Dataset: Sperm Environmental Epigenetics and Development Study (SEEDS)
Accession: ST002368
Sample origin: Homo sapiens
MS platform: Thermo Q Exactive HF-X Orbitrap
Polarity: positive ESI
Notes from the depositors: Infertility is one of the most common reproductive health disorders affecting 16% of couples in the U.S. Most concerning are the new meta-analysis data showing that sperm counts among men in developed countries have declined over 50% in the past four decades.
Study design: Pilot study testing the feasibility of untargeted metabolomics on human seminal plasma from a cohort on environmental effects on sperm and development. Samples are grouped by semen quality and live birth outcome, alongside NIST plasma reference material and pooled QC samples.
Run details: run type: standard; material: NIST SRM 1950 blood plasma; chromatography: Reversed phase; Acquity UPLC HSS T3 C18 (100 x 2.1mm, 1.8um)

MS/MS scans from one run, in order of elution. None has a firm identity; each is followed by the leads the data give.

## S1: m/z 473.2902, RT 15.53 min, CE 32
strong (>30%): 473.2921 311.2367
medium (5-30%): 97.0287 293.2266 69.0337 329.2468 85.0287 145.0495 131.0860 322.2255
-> Composition C28H41O6+; not identified further. This scan alone may not settle the call.
Assigned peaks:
69.0337 = C4H5O+
85.0287 = C4H5O2+
97.0287 = C5H5O2+
131.0860 = C10H11+
145.0495 = C6H9O4+
293.2266 = C22H29+ loss of C6H12O6
311.2367 = C22H31O+ loss of C6H10O5
329.2468 = C22H33O2+ loss of C6H8O4
473.2921 = C28H41O6+ (precursor)

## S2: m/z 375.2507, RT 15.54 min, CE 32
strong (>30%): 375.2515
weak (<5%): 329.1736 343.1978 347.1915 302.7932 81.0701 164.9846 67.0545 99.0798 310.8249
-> Composition C21H36NaO4+; not identified further. Another ion of the same compound would help confirm this.

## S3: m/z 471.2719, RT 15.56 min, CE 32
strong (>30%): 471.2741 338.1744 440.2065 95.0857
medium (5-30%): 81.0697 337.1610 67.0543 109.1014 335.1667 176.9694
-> Ion formula probably C26H40NaO6+.
Assigned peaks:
67.0543 = C5H7+
81.0697 = C6H9+
95.0857 = C7H11+
109.1014 = C8H13+
471.2741 = C26H40NaO6+ (precursor)

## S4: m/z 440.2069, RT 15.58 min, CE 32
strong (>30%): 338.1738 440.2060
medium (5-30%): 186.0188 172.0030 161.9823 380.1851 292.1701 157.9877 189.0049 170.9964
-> Losses from the precursor: C2H4O2 to 380.1851. Tentative formulas, best first: C17H34N3O8S+ (score 0.44, explains 91%). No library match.

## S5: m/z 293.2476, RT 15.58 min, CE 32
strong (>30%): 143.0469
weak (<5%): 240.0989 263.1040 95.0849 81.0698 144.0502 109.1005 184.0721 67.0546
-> Composition C19H33O2+; not identified further. Another ion of the same compound would help confirm this. Some main peaks are unassigned, so the spectrum may be mixed. The spectrum may be mixed.

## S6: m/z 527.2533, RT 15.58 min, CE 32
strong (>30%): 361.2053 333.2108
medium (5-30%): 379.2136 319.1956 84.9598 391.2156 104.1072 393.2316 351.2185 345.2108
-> Small ions: 104.1072 C5H14NO+. Tentative formulas, best first: C24H39N4O7S+ (score 0.20, explains 79%). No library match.

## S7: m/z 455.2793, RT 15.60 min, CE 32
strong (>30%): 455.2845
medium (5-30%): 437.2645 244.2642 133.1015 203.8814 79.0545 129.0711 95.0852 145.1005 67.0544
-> Small ions: 133.1015 C10H13+, 95.0852 C7H11+, 79.0545 C6H7+, 67.0544 C5H7+. Formula: undetermined. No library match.

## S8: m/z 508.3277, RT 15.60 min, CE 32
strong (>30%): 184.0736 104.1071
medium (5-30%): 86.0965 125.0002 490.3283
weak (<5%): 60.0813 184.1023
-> Tentative formulas, best first: C28H46NO7+ (score 0.75, explains 78%). If C28H46NO7+: peaks explained: 104.1071 C5H14NO+, 86.0965 C5H12N+. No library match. The spectrum may be mixed.

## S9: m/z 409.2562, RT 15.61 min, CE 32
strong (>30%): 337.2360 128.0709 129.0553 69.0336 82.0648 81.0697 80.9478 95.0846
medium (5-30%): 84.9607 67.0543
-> Small ions: 128.0709 C6H10NO2+, 82.0648 C5H8N+, 81.0697 C6H9+, 69.0336 C4H5O+, 67.0543 C5H7+. Formula: undetermined. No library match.

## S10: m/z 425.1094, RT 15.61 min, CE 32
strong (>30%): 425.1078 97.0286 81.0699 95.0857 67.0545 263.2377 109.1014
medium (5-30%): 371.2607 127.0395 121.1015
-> Small ions: 127.0395 C6H7O3+, 121.1015 C9H13+, 109.1014 C8H13+, 97.0286 C5H5O2+, 95.0857 C7H11+, 81.0699 C6H9+, 67.0545 C5H7+. Tentative formulas, best first: C20H17N4O7+ (score 0.39, explains 81%); C19H21O11+ (score 0.23, explains 77%). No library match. The spectrum may be mixed.

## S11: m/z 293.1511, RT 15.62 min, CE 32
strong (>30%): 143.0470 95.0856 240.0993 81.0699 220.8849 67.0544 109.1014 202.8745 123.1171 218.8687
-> Small ions: 123.1171 C9H15+, 109.1014 C8H13+, 95.0856 C7H11+, 81.0699 C6H9+, 67.0544 C5H7+. Formula: undetermined. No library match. The spectrum may be mixed.

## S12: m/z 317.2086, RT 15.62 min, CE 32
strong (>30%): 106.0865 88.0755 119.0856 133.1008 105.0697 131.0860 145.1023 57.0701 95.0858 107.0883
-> Small ions: 133.1008 C10H13+, 119.0856 C9H11+, 106.0865 C4H12NO2+, 105.0697 C8H9+, 95.0858 C7H11+, 88.0755 C4H10NO+, 57.0701 C4H9+. Formula: undetermined. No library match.

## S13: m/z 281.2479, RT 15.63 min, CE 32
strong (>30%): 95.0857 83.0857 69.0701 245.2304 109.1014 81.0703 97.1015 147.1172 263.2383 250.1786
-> Losses from the precursor: H2O to 263.2383. Small ions: 109.1014 C8H13+, 97.1015 C7H13+, 95.0857 C7H11+, 83.0857 C6H11+, 81.0703 C6H9+, 69.0701 C5H9+. Formula: undetermined. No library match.

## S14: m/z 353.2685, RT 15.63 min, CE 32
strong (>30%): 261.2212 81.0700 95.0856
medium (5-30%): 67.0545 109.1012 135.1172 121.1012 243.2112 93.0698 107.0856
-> A weak lead: MG 18:3, C21H36O4, [M+H]+.
Assigned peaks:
67.0545 = C5H7+
81.0700 = C6H9+
93.0698 = C7H9+
95.0856 = C7H11+
107.0856 = C8H11+
109.1012 = C8H13+
121.1012 = C9H13+
135.1172 = C10H15+
243.2112 = C18H27+ loss of C3H10O4
261.2212 = C18H29O+ loss of C3H8O3

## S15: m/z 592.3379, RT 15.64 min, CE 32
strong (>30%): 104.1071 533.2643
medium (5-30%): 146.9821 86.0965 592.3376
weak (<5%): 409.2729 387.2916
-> A weak lead: LPC 22:5, C30H52NO7P, [M+Na]+.
Assigned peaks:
86.0965 = C5H12N+
104.1071 = C5H14NO+
146.9821 = C2H5NaO4P+
533.2643 = C27H43NaO7P+ loss of C3H9N
592.3376 = C30H52NNaO7P+ (precursor)

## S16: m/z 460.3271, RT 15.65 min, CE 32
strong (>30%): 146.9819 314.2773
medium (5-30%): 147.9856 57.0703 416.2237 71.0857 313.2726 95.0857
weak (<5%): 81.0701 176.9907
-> Composition C24H46NO7+; not identified further. This scan alone may not settle the call.

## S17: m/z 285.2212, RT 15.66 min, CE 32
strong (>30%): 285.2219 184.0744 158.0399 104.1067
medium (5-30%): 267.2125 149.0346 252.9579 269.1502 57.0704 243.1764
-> Small ions: 57.0704 C4H9+. Formula: undetermined. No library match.

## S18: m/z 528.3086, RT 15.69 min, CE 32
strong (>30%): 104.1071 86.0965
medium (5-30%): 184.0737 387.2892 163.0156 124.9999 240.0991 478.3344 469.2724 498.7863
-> Ion formula probably C27H47NO7P+. The spectrum may be mixed.
Assigned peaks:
86.0965 = C5H12N+
104.1071 = C5H14NO+
124.9999 = C2H6O4P+
163.0156 = C5H8O4P+
184.0737 = C5H15NO4P+
240.0991 = C8H19NO5P+
387.2892 = C25H39O3+ loss of C2H8NO4P
469.2724 = C25H42O6P+ loss of C2H5NO

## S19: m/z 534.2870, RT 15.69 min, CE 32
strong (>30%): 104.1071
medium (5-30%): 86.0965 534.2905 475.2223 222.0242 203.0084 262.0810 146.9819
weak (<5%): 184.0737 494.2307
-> Small ions: 104.1071 C5H14NO+, 86.0965 C5H12N+. Formula: undetermined. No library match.

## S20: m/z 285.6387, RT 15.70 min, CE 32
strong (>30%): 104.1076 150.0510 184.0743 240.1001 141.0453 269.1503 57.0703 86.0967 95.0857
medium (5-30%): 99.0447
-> Small ions: 57.0703 C4H9+. Formula: undetermined. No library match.

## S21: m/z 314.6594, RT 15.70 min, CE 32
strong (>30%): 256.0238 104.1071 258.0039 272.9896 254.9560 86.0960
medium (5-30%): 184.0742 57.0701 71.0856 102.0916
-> Small ions: 104.1071 C5H14NO+, 102.0916 C5H12NO+, 86.0960 C5H12N+, 71.0856 C5H11+, 57.0701 C4H9+. Formula: undetermined. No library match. The spectrum may be mixed.

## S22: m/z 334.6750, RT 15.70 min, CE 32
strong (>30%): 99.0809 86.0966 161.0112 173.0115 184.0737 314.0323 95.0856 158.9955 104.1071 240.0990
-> Small ions: 104.1071 C5H14NO+, 99.0809 C6H11O+, 95.0856 C7H11+, 86.0966 C5H12N+. Formula: undetermined. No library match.

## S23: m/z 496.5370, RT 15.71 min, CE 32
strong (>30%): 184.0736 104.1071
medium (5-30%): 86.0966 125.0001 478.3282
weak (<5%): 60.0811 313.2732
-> Small ions: 104.1071 C5H14NO+, 86.0966 C5H12N+. Formula: undetermined. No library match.

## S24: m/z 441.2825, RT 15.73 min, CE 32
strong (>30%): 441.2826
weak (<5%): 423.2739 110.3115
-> Composition C22H42NaO7+; not identified further. Another ion of the same compound would help confirm this.

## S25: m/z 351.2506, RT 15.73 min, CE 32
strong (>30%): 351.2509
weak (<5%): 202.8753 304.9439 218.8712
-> Composition C19H36NaO4+; not identified further. Another ion of the same compound would help confirm this.

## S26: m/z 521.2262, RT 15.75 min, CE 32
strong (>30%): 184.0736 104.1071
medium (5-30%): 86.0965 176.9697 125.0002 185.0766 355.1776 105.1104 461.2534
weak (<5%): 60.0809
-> Small ions: 104.1071 C5H14NO+, 86.0965 C5H12N+. Tentative formulas, best first: C24H38KN2O8+ (score 0.26, explains 80%); C23H38ClN2O9+ (score 0.25, explains 80%); C22H38N2O10P+ (score 0.11, explains 80%). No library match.

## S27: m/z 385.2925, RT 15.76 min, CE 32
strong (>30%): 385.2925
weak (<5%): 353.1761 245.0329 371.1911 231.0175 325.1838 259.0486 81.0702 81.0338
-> Composition C20H42NaO5+; not identified further. Another ion of the same compound would help confirm this.

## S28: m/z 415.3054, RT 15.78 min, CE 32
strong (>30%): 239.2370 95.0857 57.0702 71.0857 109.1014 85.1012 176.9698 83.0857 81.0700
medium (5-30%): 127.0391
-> Tentative formulas, best first: C23H43O6+ (score 0.86, explains 88%). If right, neutral C23H42O6, [M+H]+. If C23H43O6+: assigned ions: 239.2370 C16H31O+, 127.0391 C6H7O3+, 109.1014 C8H13+, 95.0857 C7H11+, 85.1012 C6H13+, 83.0857 C6H11+, 81.0700 C6H9+, 71.0857 C5H11+, 57.0702 C4H9+. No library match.

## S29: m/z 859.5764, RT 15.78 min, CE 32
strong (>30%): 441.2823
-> Ion C44H84NaO14+, likely [2M+Na]+ of C22H42O7; structure open. Another ion of the same compound would help confirm this.
Assigned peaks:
441.2823 = C22H42NaO7+

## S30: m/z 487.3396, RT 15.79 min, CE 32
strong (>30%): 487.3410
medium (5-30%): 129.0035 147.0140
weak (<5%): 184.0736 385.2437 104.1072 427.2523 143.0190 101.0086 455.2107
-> Small ions: 104.1072 C5H14NO+. Formula: undetermined. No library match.

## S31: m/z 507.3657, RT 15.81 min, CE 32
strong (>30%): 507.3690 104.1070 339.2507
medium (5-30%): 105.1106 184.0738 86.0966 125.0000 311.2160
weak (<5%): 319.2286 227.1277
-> Small ions: 104.1070 C5H14NO+, 86.0966 C5H12N+. Formula: undetermined. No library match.

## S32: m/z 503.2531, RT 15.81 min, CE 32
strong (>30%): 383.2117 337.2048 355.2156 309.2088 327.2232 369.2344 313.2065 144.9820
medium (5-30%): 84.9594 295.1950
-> Formula: undetermined. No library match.

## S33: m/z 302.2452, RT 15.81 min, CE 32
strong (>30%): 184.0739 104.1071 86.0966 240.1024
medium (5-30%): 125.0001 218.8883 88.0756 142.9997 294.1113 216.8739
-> Small ions: 104.1071 C5H14NO+, 88.0756 C4H10NO+, 86.0966 C5H12N+. Formula: undetermined. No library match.

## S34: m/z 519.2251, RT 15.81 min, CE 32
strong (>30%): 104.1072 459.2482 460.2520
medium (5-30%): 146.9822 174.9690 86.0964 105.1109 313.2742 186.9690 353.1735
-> Small ions: 104.1072 C5H14NO+, 86.0964 C5H12N+. Formula: undetermined. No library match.
